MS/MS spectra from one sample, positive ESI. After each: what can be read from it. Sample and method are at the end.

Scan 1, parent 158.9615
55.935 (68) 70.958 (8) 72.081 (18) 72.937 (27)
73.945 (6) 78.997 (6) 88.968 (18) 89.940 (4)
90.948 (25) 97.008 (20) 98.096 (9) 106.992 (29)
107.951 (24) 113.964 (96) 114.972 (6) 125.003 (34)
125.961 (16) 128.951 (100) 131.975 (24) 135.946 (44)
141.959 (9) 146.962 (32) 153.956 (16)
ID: Likely inorganic or metal-containing ion. Elutes at 3 s.

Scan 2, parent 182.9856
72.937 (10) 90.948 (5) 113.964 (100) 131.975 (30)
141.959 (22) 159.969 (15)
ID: Likely inorganic or metal-containing ion. Elutes at 3 s.

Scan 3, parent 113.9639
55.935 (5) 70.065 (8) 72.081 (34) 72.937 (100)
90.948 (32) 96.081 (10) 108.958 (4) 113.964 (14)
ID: Probably not a sample metabolite as such: iron adduct ion, FeC2H4NO+. This scan alone may not settle the call. Elutes at 3 s.

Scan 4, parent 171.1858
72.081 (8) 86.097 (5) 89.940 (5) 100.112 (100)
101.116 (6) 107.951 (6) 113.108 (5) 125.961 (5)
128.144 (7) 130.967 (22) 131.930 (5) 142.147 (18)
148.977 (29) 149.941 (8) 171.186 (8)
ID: Ion C10H23N2+, likely [M+H]+ of C10H22N2; structure open. Elutes at 4 s.
Ranked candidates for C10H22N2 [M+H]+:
  N,N,N',N'-tetraethylethene-1,2-diamine, CCN(C=CN(CC)CC)CC: 0.17
  other: 0.83
Peak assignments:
  72.081 C4H10N+ loss of C6H13N
  86.097 C5H12N+ loss of C5H11N
  100.112 C6H14N+ loss of C4H9N
  113.108 C6H13N2+ loss of C4H10
  128.144 C8H18N+ loss of C2H5N
  171.186 C10H23N2+ (precursor)

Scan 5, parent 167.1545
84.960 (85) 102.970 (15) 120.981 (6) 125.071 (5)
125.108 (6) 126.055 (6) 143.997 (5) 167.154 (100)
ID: Tentative composition C10H19N2+. This spectrum alone may not be enough to confirm it. Elutes at 4 s.

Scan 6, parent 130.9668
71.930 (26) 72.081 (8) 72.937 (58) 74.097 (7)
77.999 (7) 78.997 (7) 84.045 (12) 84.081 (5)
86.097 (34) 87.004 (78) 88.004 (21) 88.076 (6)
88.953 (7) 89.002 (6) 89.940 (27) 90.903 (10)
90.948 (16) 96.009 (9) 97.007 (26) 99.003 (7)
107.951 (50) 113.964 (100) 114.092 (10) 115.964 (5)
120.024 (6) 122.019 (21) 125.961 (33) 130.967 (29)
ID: Probably not a sample metabolite as such: iron adduct ion, FeC2H5NO2+. Elutes at 4 s.

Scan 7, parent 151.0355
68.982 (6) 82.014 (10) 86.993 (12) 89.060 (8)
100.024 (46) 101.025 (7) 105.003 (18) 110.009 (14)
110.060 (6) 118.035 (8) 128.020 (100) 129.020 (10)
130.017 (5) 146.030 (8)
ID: Probably not a sample metabolite as such: magnesium adduct ion, MgC5H7N2O2+. Elutes at 5 s.

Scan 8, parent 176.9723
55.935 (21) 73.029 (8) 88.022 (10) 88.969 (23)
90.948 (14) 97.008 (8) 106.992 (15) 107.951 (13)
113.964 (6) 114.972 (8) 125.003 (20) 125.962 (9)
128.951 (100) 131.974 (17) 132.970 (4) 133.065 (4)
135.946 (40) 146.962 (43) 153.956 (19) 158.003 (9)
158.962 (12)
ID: Likely inorganic or metal-containing ion. Elutes at 5 s.

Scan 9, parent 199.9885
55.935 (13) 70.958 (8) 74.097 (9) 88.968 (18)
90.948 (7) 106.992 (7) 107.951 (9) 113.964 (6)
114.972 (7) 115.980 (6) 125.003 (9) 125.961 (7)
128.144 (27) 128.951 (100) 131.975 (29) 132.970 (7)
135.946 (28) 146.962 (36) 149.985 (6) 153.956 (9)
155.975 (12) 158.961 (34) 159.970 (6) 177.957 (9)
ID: Likely inorganic or metal-containing ion. Elutes at 5 s.

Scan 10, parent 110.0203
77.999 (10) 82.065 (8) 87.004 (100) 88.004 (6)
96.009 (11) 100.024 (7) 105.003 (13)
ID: Probably not a sample metabolite as such: magnesium adduct ion, MgC2H4N3O+. Elutes at 6 s.

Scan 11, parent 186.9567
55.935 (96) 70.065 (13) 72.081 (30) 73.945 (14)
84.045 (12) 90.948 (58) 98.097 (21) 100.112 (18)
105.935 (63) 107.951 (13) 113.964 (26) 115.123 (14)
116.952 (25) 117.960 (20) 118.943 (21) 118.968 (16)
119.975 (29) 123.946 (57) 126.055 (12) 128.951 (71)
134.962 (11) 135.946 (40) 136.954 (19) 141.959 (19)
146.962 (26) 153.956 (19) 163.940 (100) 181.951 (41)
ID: Likely inorganic or metal-containing ion. Elutes at 6 s.

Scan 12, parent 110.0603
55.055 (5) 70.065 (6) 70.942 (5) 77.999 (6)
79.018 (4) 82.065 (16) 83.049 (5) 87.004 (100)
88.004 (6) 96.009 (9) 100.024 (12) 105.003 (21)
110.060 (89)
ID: Composition C6H8NO+; not identified further. This scan alone may not settle the call. Much of the strong signal is not assigned to this ion. Elutes at 7 s.

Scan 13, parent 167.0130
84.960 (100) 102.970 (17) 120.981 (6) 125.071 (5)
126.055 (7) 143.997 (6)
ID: Likely inorganic or metal-containing ion. Elutes at 8 s.

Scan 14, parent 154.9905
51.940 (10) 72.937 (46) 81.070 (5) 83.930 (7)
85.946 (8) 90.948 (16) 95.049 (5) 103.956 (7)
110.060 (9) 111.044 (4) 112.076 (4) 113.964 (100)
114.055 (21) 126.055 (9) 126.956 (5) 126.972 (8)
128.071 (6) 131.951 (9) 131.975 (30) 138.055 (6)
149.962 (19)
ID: Probably not a sample metabolite as such: iron adduct ion, FeC4H7N2O+. Elutes at 12 s.

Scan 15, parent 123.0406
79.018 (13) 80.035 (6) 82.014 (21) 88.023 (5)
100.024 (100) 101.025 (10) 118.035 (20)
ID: Probably not a sample metabolite as such: magnesium adduct ion, MgC4H7N2O+. Elutes at 13 s.

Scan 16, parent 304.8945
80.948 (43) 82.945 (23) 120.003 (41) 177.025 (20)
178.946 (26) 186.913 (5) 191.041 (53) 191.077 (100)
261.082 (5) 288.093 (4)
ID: Likely inorganic or metal-containing ion. This scan alone may not settle the call. Elutes at 14 s.

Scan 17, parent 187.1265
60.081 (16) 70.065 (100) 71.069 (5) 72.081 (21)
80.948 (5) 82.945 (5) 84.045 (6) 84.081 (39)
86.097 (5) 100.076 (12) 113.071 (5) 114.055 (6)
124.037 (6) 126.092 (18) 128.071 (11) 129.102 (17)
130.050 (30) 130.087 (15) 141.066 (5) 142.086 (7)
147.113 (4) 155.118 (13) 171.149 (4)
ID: Tentative composition C9H19N2S+. Elutes at 15 s.
Peak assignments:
  60.081 C3H10N+
  70.065 C4H8N+
  72.081 C4H10N+
  84.081 C5H10N+
  86.097 C5H12N+

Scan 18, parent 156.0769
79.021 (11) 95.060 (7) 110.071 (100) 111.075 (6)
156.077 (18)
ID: Likely histidine, NC(Cc1c[nH]cn1)C(=O)O (C6H9N3O2, [M+H]+). Likely class: Carboxylic acids and derivatives. Elutes at 15 s.
Ranked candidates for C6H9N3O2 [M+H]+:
  histidine, NC(Cc1c[nH]cn1)C(=O)O: 0.90
  other: 0.10
Peak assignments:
  95.060 C5H7N2+ loss of CH3NO2
  110.071 C5H8N3+ histidine immonium
  156.077 C6H10N3O2+ (precursor)

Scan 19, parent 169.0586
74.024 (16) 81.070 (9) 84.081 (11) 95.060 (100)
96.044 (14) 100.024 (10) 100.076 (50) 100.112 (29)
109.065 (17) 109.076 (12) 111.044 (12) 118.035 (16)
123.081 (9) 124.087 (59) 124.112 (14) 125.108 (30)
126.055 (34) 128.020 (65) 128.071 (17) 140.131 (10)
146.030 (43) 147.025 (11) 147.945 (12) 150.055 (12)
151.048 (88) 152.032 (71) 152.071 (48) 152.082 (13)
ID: [M+Na]+ of C5H10N2O3; best candidate, uncertain: Glutamine, NC(=O)CCC(N)C(=O)O. Elutes at 16 s.
Ranked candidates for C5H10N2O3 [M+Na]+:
  Glutamine, NC(=O)CCC(N)C(=O)O: 0.53
  Isoglutamine, NC(=O)C(N)CCC(=O)O: 0.03
  other: 0.44
Peak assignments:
  74.024 C2H4NO2+ loss of C3H6NNaO
  95.060 C5H7N2+ loss of H3NaO3
  96.044 C5H6NO+ loss of H4NNaO2
  100.076 C5H10NO+ loss of NNaO2
  151.048 C5H8N2NaO2+ loss of H2O
  152.032 C5H7NNaO3+ loss of NH3

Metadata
Source: Mus musculus
Acquired on: Q Exactive
Study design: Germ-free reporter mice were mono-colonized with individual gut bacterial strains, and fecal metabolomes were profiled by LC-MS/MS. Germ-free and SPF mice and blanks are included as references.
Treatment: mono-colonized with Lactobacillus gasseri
Material: feces
Dataset: Mono-Colonized GF Reporter Mice
Accession: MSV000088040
